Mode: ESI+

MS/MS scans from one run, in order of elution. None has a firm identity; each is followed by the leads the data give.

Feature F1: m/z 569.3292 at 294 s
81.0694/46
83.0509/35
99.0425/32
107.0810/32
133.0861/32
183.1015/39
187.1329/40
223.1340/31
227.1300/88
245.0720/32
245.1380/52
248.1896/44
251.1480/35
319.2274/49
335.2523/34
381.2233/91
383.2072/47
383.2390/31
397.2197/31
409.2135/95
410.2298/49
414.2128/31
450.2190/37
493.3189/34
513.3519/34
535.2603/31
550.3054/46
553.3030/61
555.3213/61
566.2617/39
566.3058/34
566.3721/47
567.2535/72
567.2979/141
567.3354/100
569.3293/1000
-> Tentative composition C30H49O10+. This scan alone may not settle the call.

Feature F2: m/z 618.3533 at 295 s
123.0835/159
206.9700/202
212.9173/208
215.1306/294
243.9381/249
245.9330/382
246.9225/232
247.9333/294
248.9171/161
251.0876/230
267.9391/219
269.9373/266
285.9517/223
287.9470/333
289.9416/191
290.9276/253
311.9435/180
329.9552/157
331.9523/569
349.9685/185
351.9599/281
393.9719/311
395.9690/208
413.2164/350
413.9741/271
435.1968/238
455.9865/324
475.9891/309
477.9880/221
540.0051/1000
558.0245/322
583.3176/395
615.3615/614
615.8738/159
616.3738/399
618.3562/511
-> No confident formula. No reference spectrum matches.

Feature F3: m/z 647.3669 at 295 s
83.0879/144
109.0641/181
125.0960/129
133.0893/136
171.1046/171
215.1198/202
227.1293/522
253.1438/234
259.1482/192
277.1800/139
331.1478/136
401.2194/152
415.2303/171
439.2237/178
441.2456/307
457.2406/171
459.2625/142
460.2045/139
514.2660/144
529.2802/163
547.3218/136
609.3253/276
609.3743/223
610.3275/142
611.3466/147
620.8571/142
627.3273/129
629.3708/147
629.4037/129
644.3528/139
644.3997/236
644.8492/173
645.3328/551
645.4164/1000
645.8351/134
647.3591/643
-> Precursor loses 2 H2O to 611.3466. Low-mass fragments fit 125.0960 C8H13O+. No confident formula. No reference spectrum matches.

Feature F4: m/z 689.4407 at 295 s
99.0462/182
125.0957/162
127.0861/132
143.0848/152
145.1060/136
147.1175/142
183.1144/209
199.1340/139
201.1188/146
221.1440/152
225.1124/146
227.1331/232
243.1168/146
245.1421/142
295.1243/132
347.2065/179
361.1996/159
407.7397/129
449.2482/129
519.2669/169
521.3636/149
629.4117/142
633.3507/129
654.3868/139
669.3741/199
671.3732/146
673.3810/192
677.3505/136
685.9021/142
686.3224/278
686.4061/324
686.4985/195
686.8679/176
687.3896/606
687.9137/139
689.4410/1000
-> Low-mass fragments fit 143.0848 C11H11+, 125.0957 C8H13O+. No confident formula. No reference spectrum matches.

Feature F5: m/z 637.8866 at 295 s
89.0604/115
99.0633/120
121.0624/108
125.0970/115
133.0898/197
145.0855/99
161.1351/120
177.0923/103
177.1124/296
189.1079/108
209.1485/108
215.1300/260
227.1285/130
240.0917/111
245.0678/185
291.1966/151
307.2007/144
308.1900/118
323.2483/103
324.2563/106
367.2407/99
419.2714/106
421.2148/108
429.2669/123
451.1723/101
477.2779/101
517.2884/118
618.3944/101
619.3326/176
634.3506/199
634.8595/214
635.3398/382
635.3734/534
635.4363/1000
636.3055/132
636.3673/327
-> Low-mass fragments fit 145.0855 C7H13O3+. No confident formula. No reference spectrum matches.

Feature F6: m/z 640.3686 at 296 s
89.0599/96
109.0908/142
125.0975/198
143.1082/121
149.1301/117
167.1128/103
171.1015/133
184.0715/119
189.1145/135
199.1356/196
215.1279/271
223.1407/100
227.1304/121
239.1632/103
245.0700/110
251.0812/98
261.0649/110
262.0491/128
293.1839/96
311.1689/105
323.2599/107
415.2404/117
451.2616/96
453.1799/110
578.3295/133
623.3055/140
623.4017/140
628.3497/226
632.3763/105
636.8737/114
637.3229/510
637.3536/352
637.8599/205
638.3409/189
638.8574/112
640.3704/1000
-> Low-mass fragments fit 171.1015 C9H15O3+, 89.0599 C4H9O2+. Commonly read as 89.0599 (polyethylene glycol unit), though other structures fit. No confident formula. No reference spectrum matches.

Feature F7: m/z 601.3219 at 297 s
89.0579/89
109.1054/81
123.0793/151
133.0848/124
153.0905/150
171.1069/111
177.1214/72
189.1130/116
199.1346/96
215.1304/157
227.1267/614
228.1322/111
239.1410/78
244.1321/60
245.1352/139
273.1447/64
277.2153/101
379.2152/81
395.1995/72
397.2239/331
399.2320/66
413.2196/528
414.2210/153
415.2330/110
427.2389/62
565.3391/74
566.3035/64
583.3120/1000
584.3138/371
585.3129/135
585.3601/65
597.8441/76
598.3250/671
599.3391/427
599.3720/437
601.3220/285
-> The ion is C30H49O12+. This scan alone may not settle the call.

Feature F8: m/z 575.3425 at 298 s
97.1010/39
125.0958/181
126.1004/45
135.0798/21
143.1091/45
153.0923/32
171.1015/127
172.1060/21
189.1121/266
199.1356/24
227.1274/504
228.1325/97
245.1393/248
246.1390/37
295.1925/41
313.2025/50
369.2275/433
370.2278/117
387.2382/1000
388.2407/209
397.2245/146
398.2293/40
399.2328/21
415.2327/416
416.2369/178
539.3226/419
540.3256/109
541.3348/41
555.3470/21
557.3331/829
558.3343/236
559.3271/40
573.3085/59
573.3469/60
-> Tentative composition C29H51O11+.
Peaks: 125.0958 C8H13O+; 171.1015 C9H15O3+; 189.1121 C9H17O4+; 227.1274 C12H19O4+; 369.2275 C20H33O6+; 387.2382 C20H35O7+ loss of C9H16O4; 415.2327 C21H35O8+ loss of C8H16O3; 539.3226 C29H47O9+ loss of 2 H2O; 557.3331 C29H49O10+ loss of H2O

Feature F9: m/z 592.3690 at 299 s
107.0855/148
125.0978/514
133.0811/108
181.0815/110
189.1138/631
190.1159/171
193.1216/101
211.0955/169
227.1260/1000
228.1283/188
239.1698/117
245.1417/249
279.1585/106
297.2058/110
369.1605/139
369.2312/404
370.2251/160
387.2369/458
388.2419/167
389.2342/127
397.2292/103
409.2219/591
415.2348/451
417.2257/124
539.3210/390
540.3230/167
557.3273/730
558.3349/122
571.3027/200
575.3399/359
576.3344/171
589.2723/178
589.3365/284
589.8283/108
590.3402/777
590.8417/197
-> The ion is C29H54NO11+. This scan alone may not settle the call.

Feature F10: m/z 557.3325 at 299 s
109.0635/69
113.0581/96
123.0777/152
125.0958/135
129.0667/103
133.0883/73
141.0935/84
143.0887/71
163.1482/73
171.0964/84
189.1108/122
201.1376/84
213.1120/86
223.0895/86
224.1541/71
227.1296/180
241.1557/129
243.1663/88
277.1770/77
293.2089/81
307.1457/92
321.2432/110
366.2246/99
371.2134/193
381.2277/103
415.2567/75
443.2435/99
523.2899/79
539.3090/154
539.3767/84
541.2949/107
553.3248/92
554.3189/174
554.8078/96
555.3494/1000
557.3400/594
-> Low-mass fragments fit 163.1482 C12H19+, 125.0958 C8H13O+. No confident formula. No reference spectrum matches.

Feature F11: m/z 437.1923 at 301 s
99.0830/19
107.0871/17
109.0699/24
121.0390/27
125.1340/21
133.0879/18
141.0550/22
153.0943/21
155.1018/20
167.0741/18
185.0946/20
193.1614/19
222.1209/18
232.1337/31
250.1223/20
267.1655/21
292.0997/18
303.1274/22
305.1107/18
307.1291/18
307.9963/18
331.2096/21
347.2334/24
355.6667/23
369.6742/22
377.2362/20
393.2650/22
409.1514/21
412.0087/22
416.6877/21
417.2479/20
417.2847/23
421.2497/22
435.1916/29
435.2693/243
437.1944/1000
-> Tentative composition C24H30NaO6+. This scan alone may not settle the call.

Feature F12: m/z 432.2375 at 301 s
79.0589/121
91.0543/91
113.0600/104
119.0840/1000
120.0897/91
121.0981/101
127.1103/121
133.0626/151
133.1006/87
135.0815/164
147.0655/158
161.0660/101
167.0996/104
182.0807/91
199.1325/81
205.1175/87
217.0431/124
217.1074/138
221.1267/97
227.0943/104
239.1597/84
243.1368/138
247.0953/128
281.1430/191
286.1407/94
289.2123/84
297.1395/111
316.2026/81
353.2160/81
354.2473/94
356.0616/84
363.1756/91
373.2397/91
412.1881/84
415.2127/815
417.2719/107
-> The ion is C24H34NO6+. This scan alone may not settle the call.

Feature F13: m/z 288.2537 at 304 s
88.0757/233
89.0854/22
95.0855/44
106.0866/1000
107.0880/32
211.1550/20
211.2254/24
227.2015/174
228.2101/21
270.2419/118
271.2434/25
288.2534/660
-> [M+H]+ of C16H33NO3; a weak lead is Lauryl diethanolamide, CCCCCCCCCCCC(=O)N(CCO)CCO or something close to it. This scan alone may not settle the call. Estimated probability 0.54.
Peaks: 88.0757 C4H10NO+; 95.0855 C7H11+ loss of C9H23NO3; 106.0866 C4H12NO2+ loss of C12H22O; 270.2419 C16H32NO2+ loss of H2O; 288.2534 C16H34NO3+ precursor
Chance of each structure for C16H33NO3 [M+H]+: Lauryl diethanolamide, CCCCCCCCCCCC(=O)N(CCO)CCO: 54%; something else: 46%

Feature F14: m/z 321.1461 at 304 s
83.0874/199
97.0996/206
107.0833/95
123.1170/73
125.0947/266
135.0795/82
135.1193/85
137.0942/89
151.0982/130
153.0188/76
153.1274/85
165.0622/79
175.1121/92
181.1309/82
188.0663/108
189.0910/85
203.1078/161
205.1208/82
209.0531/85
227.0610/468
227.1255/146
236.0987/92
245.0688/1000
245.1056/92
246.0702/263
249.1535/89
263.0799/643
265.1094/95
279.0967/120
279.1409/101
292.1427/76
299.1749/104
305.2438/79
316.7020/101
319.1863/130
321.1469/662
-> Low-mass fragments fit 153.1274 C10H17O+, 123.1170 C9H15+. No confident formula. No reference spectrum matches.

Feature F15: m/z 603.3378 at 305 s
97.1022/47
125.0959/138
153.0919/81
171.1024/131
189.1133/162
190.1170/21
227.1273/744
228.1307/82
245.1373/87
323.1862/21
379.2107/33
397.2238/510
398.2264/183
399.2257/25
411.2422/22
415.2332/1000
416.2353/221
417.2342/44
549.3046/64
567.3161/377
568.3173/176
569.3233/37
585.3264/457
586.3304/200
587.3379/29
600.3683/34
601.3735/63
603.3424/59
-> Tentative composition C30H51O12+. Another ion of the same compound would help confirm this. Estimated probability 0.89.
Peaks: 125.0959 C8H13O+; 227.1273 C12H19O4+; 245.1373 C12H21O5+; 415.2332 C21H35O8+ loss of C9H16O4; 417.2342 C17H37O11+ loss of C13H14O; 549.3046 C30H45O9+ loss of 3 H2O; 567.3161 C30H47O10+ loss of 2 H2O; 585.3264 C30H49O11+ loss of H2O; 603.3424 C30H51O12+ precursor

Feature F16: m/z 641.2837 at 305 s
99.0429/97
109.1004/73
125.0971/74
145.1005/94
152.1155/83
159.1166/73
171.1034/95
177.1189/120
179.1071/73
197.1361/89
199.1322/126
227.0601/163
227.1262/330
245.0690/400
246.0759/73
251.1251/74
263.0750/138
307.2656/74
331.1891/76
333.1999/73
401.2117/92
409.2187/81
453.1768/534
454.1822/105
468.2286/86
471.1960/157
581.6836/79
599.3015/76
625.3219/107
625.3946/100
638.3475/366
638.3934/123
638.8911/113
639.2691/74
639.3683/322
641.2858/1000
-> Low-mass fragments fit 159.1166 C12H15+, 145.1005 C11H13+, 109.1004 C8H13+. No confident formula. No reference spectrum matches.
